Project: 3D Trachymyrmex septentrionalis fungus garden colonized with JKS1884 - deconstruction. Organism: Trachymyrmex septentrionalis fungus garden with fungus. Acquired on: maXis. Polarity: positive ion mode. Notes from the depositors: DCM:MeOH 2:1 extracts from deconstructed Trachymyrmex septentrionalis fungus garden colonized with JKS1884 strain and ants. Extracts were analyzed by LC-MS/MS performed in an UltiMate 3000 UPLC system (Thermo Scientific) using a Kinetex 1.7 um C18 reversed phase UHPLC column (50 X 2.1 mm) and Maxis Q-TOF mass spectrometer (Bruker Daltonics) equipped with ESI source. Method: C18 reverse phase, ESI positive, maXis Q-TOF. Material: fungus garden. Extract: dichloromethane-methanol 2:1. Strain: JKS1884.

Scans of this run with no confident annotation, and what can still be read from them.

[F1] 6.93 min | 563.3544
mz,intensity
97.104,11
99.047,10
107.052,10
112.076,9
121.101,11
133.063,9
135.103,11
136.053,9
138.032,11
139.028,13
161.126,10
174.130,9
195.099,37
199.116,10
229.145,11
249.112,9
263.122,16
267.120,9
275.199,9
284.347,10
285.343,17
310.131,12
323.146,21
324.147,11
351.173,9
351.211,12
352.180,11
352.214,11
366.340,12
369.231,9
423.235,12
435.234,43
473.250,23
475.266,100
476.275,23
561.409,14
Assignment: Best ion formula, uncertain: C30H52NaO8+. (p = 0.59).
Peaks: 476.275 = C25H41NaO7+• | 475.266 = C25H40NaO7+ | 435.234 = C22H36NaO7+ | 423.235 = C21H36NaO7+ | 323.146 = C15H24NaO6+ | 275.199 = C16H28NaO2+ | 267.120 = C12H20NaO5+ | 249.112 = C14H17O4+ | 229.145 = C12H21O4+ | 195.099 = C9H16NaO3+ | 138.032 = C7H6O3+• | 133.063 = C7H10NaO+ | 121.101 = C9H13+

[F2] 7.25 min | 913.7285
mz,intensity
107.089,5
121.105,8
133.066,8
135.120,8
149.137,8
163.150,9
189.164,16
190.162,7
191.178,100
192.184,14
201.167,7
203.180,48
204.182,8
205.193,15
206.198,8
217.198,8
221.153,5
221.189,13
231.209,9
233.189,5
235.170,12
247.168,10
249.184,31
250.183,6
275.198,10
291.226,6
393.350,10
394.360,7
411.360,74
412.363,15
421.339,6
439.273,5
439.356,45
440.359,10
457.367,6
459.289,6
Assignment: Best ion formula, uncertain: C60H97O6+. This ion alone may not settle the call.

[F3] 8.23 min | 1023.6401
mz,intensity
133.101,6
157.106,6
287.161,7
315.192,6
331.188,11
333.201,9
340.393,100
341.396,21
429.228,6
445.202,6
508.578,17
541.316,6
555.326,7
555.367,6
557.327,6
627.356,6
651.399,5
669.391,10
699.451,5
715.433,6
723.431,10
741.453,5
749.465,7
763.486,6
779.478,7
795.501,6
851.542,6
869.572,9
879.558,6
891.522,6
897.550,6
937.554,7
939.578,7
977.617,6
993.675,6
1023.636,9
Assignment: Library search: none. No confident formula. Fragments with one fitting formula: 133.101 C10H13+.

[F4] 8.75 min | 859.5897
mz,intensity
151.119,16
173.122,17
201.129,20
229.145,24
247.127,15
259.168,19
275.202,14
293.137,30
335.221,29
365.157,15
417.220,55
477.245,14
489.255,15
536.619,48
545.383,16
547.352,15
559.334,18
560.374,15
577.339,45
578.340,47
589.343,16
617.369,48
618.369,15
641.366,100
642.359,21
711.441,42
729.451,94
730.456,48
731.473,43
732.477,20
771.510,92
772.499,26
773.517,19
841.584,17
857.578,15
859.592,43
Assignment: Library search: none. No confident formula. Neutral losses: H2O to 841.584.

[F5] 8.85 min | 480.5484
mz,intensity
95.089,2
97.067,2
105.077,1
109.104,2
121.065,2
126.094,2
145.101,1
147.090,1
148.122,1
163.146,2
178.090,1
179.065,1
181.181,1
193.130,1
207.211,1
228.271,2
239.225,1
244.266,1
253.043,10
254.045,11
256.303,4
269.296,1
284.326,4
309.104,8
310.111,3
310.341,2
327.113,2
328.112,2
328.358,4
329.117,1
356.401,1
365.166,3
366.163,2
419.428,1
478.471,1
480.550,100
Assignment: Best ion formula, uncertain: C33H70N+. A better scan would help confirm this.

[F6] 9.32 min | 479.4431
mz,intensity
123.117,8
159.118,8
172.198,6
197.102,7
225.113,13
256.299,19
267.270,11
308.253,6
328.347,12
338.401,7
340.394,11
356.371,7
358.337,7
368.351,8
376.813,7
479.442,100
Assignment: Ion formula C29H60NaO3+; adduct and structure open. This ion alone may not settle the call.

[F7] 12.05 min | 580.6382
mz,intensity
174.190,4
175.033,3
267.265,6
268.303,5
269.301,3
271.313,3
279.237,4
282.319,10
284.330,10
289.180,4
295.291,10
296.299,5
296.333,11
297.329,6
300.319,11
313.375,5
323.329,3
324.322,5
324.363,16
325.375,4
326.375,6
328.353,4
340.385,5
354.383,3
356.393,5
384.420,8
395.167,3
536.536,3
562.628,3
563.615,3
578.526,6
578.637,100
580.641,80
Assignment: Best ion formula, uncertain: C39H82NO+.

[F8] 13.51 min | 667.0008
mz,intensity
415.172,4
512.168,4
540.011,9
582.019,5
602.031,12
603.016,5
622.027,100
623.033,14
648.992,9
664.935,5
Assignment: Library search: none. Ranked ion formulas (unconfirmed): C21H19N2O19S2+ (81% of fragment height).
